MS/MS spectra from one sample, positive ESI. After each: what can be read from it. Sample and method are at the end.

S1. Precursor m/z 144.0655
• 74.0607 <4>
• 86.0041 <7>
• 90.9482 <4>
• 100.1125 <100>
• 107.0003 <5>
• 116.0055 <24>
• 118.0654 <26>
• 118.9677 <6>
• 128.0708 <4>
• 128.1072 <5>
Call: Ion formula C6H10NO3+; adduct and structure open. This scan alone may not settle the call. Much of the strong signal is not assigned to this ion. Elutes at 2.0 min.

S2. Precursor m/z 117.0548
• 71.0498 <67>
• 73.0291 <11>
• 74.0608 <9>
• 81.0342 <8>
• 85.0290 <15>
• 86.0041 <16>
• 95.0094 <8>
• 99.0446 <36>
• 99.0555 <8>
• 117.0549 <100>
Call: Losses from the precursor: H2O to 99.0446, CH4O to 85.0290, 2 H2O to 81.0342, CH2O2 to 71.0498. C5H9O3+; most likely C5H8O3 as [M+H]+. No structure assigned. (p = 0.72). Elutes at 2.0 min.

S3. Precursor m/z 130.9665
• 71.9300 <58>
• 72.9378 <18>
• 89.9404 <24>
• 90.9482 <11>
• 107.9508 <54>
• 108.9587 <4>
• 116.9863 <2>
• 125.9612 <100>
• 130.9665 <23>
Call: Likely inorganic or metal-containing ion. (p = 0.80). Elutes at 2.0 min.

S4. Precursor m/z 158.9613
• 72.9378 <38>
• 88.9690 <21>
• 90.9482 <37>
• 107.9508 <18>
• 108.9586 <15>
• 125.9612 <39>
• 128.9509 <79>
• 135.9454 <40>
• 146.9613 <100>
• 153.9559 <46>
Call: Likely inorganic or metal-containing ion. (p = 0.80). Elutes at 2.0 min.

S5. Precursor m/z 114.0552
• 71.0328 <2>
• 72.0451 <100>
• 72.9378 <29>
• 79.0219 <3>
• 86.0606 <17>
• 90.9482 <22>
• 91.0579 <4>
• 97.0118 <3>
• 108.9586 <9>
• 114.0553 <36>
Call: Losses from the precursor: CO to 86.0606, C2H2O to 72.0451. C5H8NO2+; most likely C5H7NO2 as [M+H]+. No structure assigned. (p = 0.86). Elutes at 2.1 min.

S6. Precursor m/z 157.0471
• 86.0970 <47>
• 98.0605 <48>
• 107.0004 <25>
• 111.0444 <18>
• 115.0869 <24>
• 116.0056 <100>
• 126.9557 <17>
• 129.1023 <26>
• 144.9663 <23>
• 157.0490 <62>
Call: Unassigned. Elutes at 2.1 min.

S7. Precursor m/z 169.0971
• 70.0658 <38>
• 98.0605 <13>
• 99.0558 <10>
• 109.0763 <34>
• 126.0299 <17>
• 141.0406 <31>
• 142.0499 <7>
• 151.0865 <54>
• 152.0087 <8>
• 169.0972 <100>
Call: Losses from the precursor: H2O to 151.0865, C2H4O2 to 109.0763. C8H13N2O2+; most likely C8H12N2O2 as [M+H]+. No structure assigned. (p = 0.82). Elutes at 2.1 min.

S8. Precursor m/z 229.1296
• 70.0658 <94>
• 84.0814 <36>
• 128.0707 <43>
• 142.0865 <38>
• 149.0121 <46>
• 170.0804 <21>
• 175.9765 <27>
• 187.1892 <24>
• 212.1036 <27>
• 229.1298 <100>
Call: Losses from the precursor: NH3 to 212.1036. Tentative composition C9H17N4O3+. (p = 0.68). Elutes at 2.1 min.

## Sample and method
Instrument: Q Exactive
Study design: Streptomyces scabiei 87.22 was grown on three media (modified MYM, YMS and OBA) and extracted with ethyl acetate. Medium-only controls were run alongside cultures to separate strain metabolites from medium background.
Medium: modified YMS agar
Run type: medium control
Extract: ethyl acetate
Dataset: Streptomyces scabiei 87.22 MYMm/YMSm/OBA positive and negative ionization mode
Keywords: plant pathogen Streptomyces scabiei
